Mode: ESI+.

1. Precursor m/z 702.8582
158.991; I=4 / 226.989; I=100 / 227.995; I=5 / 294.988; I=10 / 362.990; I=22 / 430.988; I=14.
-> Probably not a sample metabolite as such: salt cluster ion, C7H14O21P2Na9+. A better scan would help confirm this. Eluted at 782 s.

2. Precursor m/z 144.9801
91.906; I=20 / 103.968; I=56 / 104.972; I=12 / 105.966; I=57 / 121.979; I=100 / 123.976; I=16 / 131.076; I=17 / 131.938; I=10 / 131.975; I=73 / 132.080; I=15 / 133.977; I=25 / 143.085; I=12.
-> Likely inorganic or metal-containing ion. Eluted at 784 s.

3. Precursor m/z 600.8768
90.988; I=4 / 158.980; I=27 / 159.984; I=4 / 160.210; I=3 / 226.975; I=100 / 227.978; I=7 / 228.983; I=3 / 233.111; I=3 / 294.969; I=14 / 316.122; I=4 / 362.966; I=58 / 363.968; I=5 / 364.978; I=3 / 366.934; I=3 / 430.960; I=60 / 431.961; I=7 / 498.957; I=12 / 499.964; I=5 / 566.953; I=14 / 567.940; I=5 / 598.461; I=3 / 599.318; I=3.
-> Likely inorganic or metal-containing ion. A better scan would help confirm this. Eluted at 785 s.

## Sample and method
Organism listed for the study: Scleractinia
Mass spectrometer: maXis
Study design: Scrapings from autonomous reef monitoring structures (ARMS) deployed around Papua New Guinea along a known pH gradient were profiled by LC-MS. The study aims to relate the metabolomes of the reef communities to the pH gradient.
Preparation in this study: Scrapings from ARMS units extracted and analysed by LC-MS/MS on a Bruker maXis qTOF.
Sample metadata: method: maXis qTOF LC-MS; setting: coral reef with pH gradient, Papua New Guinea; material: ARMS unit scrapings
Title: Papua New Guinea pH gradient ARMS
